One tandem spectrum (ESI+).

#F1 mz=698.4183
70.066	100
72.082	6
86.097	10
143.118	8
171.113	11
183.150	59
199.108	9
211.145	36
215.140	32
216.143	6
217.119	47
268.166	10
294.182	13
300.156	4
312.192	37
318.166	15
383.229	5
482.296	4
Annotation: Low-mass fragments fit 143.118 C7H15N2O+, 86.097 C5H12N+, 70.066 C4H8N+. Formula: undetermined. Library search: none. It comes off at 3.5 min.

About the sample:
Source: Bacteroides thetaiotaomicron
Instrument: Q Exactive
Time: 18 h
Strain: VPI-5482
Treatment: no chemical mixture (control)
Method: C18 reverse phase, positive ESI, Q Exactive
Extract: methanol-water 1:1
Project: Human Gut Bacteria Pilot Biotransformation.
